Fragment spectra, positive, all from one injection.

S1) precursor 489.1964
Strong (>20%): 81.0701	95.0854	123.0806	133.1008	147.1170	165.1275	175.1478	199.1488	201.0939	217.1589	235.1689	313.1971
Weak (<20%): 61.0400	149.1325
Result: Small ions: 165.1275 C11H17O+, 149.1325 C11H17+, 147.1170 C11H15+, 133.1008 C10H13+, 123.0806 C8H11O+, 95.0854 C7H11+, 81.0701 C6H9+. Formula: undetermined. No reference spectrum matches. Elutes at 2.9 min.

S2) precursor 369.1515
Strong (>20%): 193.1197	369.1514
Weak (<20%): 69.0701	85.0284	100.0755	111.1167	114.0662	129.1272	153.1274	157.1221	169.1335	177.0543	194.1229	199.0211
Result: C16H26NaO8+; most likely C16H26O8 as [M+Na]+. No structure assigned. (p = 0.83). Elutes at 2.9 min.
Peaks: 69.0701: C5H9+; 111.1167: C8H15+; 153.1274: C10H17O+; 177.0543: C10H9O3+; 193.1197: C10H18NaO2+; 369.1514: precursor

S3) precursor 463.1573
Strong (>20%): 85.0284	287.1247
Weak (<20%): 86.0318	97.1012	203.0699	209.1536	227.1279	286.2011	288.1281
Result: C21H28NaO10+; most likely C21H28O10 as [M+Na]+. No structure assigned. (p = 0.87). Elutes at 3.0 min.
Peaks: 85.0284: C4H5O2+; 203.0699: C12H11O3+; 209.1536: C13H21O2+; 227.1279: C12H19O4+; 287.1247: C15H20NaO4+

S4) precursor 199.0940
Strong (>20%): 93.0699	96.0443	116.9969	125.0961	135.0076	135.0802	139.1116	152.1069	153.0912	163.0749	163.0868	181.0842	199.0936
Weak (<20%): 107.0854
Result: Ion formula C8H16NaO4+; adduct and structure open. Another ion of the same compound would help confirm this. Some main peaks are unassigned, so the spectrum may be mixed. Elutes at 3.0 min.

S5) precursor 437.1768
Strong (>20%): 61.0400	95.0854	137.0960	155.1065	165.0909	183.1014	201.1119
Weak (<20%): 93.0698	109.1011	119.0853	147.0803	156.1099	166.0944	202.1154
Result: Small ions: 155.1065 C9H15O2+, 137.0960 C9H13O+, 109.1011 C8H13+, 95.0854 C7H11+. Ranked ion formulas (unconfirmed): C17H29N2O11+, score 0.43. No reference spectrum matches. Elutes at 3.0 min.

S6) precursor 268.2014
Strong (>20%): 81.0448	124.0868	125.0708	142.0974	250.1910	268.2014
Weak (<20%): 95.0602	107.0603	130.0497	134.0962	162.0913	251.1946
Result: [M+H]+ of C14H25N3O2; best candidate, uncertain: CCCCCCCC(=O)NC(CO)Cc1cnc[nH]1. Likely class: Fatty Acyls. (p = 0.63). Elutes at 3.0 min.
Peaks: 81.0448: C4H5N2+; 95.0602: C5H7N2+; 107.0603: C6H7N2+; 124.0868: C6H10N3+; 125.0708: C6H9N2O+; 134.0962: C9H12N+; 142.0974: C6H12N3O+; 250.1910: C14H24N3O+ (loss of H2O); 268.2014: precursor
Chance of each structure for C14H25N3O2 [M+H]+: CCCCCCCC(=O)NC(CO)Cc1cnc[nH]1, p=0.63; none of these, p=0.37

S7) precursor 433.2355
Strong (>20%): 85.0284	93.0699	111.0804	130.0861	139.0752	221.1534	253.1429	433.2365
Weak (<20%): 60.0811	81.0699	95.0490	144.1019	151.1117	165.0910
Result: C20H37N2O6S+; most likely C20H36N2O6S as [M+H]+. No structure assigned. A better scan would help confirm this. (p = 0.87). Elutes at 3.0 min.
Peaks: 60.0811: C3H10N+; 81.0699: C6H9+; 85.0284: C4H5O2+; 93.0699: C7H9+; 95.0490: C6H7O+; 111.0804: C7H11O+; 130.0861: C6H12NO2+; 139.0752: C8H11O2+; 144.1019: C7H14NO2+; 151.1117: C10H15O+; 165.0910: C10H13O2+; 221.1534: C14H21O2+; 253.1429: C14H21O4+; 433.2365: precursor
Chance of each structure for C20H36N2O6S [M+H]+: CCCCCC=CC(CC(=O)OC(CC(=O)[O-])C[N+](C)(C)C)SCC(N)C(=O)O (in silico), p=0.12; CCCCCC=CC(CC(=O)OC(CCC(=O)[O-])[N+](C)(C)C)SCC(N)C(=O)O (in silico), p=0.03; none of these, p=0.85

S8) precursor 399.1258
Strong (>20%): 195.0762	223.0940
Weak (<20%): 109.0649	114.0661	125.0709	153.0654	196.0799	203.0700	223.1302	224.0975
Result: Tentative composition C16H24NaO10+. (p = 0.86). Elutes at 3.0 min.
Peaks: 223.0940: C10H16NaO4+; 223.1302: C11H20NaO3+

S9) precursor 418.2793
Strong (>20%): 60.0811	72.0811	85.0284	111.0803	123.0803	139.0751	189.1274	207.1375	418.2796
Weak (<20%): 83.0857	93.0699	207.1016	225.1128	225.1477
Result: Tentatively the lipid CAR 14:1;O3 (C21H39NO7, [M+H]+). (p = 0.53). Elutes at 3.1 min.
Peaks: 60.0811: C3H10N+; 72.0811: C4H10N+; 83.0857: C6H11+; 85.0284: C4H5O2+; 93.0699: C7H9+; 111.0803: C7H11O+; 123.0803: C8H11O+; 139.0751: C8H11O2+; 189.1274: C13H17O+; 207.1016: C12H15O3+; 207.1375: C13H19O2+; 225.1128: C12H17O4+; 225.1477: C13H21O3+; 418.2796: precursor

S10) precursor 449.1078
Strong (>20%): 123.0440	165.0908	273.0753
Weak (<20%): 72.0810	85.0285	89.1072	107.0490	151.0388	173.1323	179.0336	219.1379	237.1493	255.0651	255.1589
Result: Precursor loses C6H8O6 to 273.0753. Small ions: 173.1323 C13H17+, 123.0440 C7H7O2+, 107.0490 C7H7O+, 89.1072 C4H13N2+, 85.0285 C4H5O2+, 72.0810 C4H10N+. Formula: undetermined. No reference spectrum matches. Elutes at 3.1 min.

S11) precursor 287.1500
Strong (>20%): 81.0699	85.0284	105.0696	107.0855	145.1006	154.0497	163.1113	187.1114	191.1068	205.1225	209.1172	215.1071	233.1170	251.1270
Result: Small ions: 145.1006 C11H13+, 107.0855 C8H11+, 105.0696 C8H9+, 85.0284 C4H5O2+, 81.0699 C6H9+. Formula: undetermined. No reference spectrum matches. Elutes at 3.1 min.

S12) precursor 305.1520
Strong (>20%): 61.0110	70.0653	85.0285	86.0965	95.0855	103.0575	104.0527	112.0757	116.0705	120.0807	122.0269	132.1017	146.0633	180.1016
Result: Small ions: 132.1017 C6H14NO2+, 120.0807 C8H10N+, 116.0705 C5H10NO2+, 112.0757 C6H10NO+, 95.0855 C7H11+, 86.0965 C5H12N+, 85.0285 C4H5O2+, 70.0653 C4H8N+. Ranked ion formulas (unconfirmed): C13H25N2O4S+, score 0.31. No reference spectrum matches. Elutes at 3.1 min.

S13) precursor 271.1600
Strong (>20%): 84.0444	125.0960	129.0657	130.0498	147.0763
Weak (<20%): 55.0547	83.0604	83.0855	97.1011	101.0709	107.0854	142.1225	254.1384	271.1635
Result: Small ions: 142.1225 C8H16NO+, 101.0709 C4H9N2O+, 84.0444 C4H6NO+, 83.0604 C4H7N2+, 55.0547 C4H7+. Formula: undetermined. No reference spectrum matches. Elutes at 3.1 min.

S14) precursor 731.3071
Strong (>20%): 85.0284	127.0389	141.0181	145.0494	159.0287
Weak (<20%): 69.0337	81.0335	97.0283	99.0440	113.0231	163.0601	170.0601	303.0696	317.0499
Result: Small ions: 163.0601 C6H11O5+, 127.0389 C6H7O3+, 97.0283 C5H5O2+, 85.0284 C4H5O2+, 69.0337 C4H5O+. Ranked ion formulas (unconfirmed): C41H47O12+, score 0.20. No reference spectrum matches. Elutes at 3.1 min.

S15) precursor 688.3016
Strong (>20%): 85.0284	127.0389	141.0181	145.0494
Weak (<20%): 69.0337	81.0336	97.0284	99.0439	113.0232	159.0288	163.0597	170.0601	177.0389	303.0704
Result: C28H50NO18+; most likely C28H46O18 as [M+NH4]+. No structure assigned. (p = 0.82). Elutes at 3.1 min.
Peaks: 69.0337: C4H5O+; 81.0336: C5H5O+; 85.0284: C4H5O2+; 97.0284: C5H5O2+; 99.0439: C5H7O2+; 127.0389: C6H7O3+; 141.0181: C6H5O4+; 145.0494: C6H9O4+; 159.0288: C6H7O5+; 163.0597: C6H11O5+; 170.0601: C11H8NO+; 303.0704: C12H15O9+

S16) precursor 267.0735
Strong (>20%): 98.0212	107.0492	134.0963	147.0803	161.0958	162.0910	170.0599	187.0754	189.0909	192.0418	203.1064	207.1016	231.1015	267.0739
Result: C13H12N2NaO3+; most likely C13H12N2O3 as [M+Na]+. No structure assigned. (p = 0.91). Elutes at 3.2 min.
Peaks: 98.0212: C2H5NNaO2+; 107.0492: C7H7O+; 147.0803: C10H11O+; 162.0910: C10H12NO+; 170.0599: C11H8NO+ (loss of C2H4NNaO2); 187.0754: C12H11O2+ (loss of CHN2NaO); 192.0418: C11H7NNaO+ (loss of C2H5NO2); 267.0739: precursor
Chance of each structure for C13H12N2O3 [M+Na]+: Indolyl-3-acryloylglycine, O=C(O)CNC(=O)C=Cc1c[nH]c2ccccc12, p=0.18; 2-[3-(1H-indol-2-yl)prop-2-enoylamino]acetic acid, O=C(O)CNC(=O)C=Cc1cc2ccccc2[nH]1, p=0.18; none of these, p=0.64

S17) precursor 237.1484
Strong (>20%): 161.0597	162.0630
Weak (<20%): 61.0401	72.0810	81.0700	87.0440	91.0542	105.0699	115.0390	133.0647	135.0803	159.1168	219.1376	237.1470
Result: Ion formula C14H21O3+; adduct and structure open. Some main peaks are unassigned, so the spectrum may be mixed. Elutes at 3.2 min.

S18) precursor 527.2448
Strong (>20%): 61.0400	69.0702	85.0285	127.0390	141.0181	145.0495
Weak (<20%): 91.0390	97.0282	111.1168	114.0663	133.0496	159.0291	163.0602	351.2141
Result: Tentative composition C22H43N2O8S2+. Another ion of the same compound would help confirm this. (p = 0.68). Elutes at 3.2 min.
Peaks: 69.0702: C5H9+; 85.0285: C4H5O2+; 91.0390: C3H7O3+; 97.0282: C5H5O2+; 111.1168: C8H15+; 127.0390: C6H7O3+; 133.0496: C5H9O4+; 141.0181: C6H5O4+; 145.0495: C6H9O4+; 351.2141: C16H35N2O2S2+

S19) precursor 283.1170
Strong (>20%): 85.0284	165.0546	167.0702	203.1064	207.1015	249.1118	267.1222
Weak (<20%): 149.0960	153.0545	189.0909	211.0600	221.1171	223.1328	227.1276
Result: C14H19O6+; most likely C14H18O6 as [M+H]+. No structure assigned. (p = 0.80). Elutes at 3.2 min.
Peaks: 85.0284: C4H5O2+; 149.0960: C10H13O+; 153.0545: C8H9O3+; 165.0546: C9H9O3+; 167.0702: C9H11O3+; 189.0909: C12H13O2+ (loss of C2H6O4); 203.1064: C13H15O2+ (loss of CH4O4); 207.1015: C12H15O3+ (loss of C2H4O3); 211.0600: C10H11O5+ (loss of C4H8O); 221.1171: C13H17O3+ (loss of CH2O3); 227.1276: C12H19O4+ (loss of C2O2)

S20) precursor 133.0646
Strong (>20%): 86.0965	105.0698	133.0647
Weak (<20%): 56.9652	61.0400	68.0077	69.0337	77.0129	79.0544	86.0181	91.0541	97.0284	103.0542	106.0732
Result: Precursor loses CO to 105.0698. Small ions: 105.0698 C8H9+, 103.0542 C8H7+, 86.0965 C5H12N+, 79.0544 C6H7+, 69.0337 C4H5O+. Formula: undetermined. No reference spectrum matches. Elutes at 3.2 min.

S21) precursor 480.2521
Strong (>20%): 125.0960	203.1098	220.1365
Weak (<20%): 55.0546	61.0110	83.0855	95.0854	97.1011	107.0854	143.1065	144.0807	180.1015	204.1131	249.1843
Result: Tentative composition C24H38N3O5S+. (p = 0.51). Elutes at 3.3 min.
Peaks: 61.0110: C2H5S+; 83.0855: C6H11+; 97.1011: C7H13+; 125.0960: C8H13O+; 143.1065: C8H15O2+; 203.1098: C10H19O2S+; 220.1365: C10H22NO2S+

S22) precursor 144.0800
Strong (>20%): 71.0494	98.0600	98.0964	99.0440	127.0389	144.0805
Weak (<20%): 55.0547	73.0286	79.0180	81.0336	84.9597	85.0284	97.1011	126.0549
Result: Tentative composition C10H10N+. May be an in-source fragment. Some main peaks are unassigned, so the spectrum may be mixed. Elutes at 3.3 min.

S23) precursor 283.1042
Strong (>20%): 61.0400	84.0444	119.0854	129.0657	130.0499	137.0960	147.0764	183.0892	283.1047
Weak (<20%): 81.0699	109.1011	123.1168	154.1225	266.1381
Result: Small ions: 147.0764 C5H11N2O3+, 137.0960 C9H13O+, 130.0499 C5H8NO3+, 129.0657 C5H9N2O2+, 119.0854 C9H11+, 109.1011 C8H13+, 84.0444 C4H6NO+, 81.0699 C6H9+. Ranked ion formulas (unconfirmed): C11H15N4O5+, score 0.12. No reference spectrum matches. Elutes at 3.3 min.

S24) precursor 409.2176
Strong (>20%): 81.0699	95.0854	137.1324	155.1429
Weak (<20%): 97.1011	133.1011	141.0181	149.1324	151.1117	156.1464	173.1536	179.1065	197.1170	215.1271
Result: Tentative composition C17H33N2O9+. Another ion of the same compound would help confirm this. (p = 0.78). Elutes at 3.3 min.
Peaks: 81.0699: C6H9+; 95.0854: C7H11+; 97.1011: C7H13+; 133.1011: C10H13+; 137.1324: C10H17+; 141.0181: C6H5O4+; 149.1324: C11H17+; 151.1117: C10H15O+; 155.1429: C10H19O+; 173.1536: C10H21O2+; 179.1065: C11H15O2+; 197.1170: C11H17O3+; 215.1271: C11H19O4+

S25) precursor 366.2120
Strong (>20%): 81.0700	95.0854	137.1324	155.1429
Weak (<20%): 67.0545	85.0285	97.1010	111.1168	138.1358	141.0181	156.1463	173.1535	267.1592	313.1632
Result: C16H32NO8+; most likely C16H28O8 as [M+NH4]+. No structure assigned. (p = 0.82). Elutes at 3.3 min.
Peaks: 81.0700: C6H9+; 95.0854: C7H11+; 97.1010: C7H13+; 137.1324: C10H17+; 141.0181: C6H5O4+; 155.1429: C10H19O+; 173.1535: C10H21O2+

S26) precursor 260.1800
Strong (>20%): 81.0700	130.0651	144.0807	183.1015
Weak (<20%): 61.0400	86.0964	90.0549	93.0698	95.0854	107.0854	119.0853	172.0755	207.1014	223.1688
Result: Small ions: 95.0854 C7H11+, 86.0964 C5H12N+, 81.0700 C6H9+. Formula: undetermined. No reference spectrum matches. Elutes at 3.3 min.

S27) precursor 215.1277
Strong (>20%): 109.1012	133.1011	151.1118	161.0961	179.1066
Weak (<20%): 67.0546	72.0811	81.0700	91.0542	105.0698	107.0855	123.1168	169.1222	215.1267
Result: Tentatively the lipid FA 11:2;O2 (C11H18O4, [M+H]+). (p = 0.63). Elutes at 3.3 min.
Peaks: 67.0546: C5H7+; 81.0700: C6H9+; 91.0542: C7H7+; 105.0698: C8H9+; 107.0855: C8H11+; 109.1012: C8H13+; 123.1168: C9H15+ (loss of C2H4O4); 133.1011: C10H13+ (loss of CH6O4); 151.1118: C10H15O+ (loss of CH2O2 + H2O); 161.0961: C11H13O+ (loss of 3 H2O); 169.1222: C10H17O2+ (loss of CH2O2); 179.1066: C11H15O2+ (loss of 2 H2O); 215.1267: precursor

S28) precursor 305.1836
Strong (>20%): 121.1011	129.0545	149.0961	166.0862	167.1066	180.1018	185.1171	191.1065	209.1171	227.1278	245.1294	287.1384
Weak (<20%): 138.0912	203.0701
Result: Small ions: 149.0961 C10H13O+, 138.0912 C8H12NO+, 129.0545 C6H9O3+, 121.1011 C9H13+. Formula: undetermined. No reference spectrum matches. Elutes at 3.4 min.

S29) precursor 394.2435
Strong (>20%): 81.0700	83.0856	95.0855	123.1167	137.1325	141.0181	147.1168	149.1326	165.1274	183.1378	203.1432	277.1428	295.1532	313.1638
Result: C18H36NO8+; most likely C18H32O8 as [M+NH4]+. No structure assigned. (p = 0.85). Elutes at 3.4 min.
Peaks: 81.0700: C6H9+; 83.0856: C6H11+; 95.0855: C7H11+; 123.1167: C9H15+; 137.1325: C10H17+; 141.0181: C6H5O4+; 147.1168: C11H15+; 149.1326: C11H17+; 165.1274: C11H17O+; 183.1378: C11H19O2+; 203.1432: C14H19O+; 277.1428: C16H21O4+; 295.1532: C16H23O5+ (loss of C2H13NO3); 313.1638: C16H25O6+ (loss of C2H11NO2)

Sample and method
Source: Homo sapiens
Acquired on: Q Exactive
Preparation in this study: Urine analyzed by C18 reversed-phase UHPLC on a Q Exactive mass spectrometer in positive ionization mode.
Sample: method: C18 RP-UHPLC positive mode, Q Exactive; material: urine; clinical group: type 1 diabetes
Project: SEED Grants - - Urine
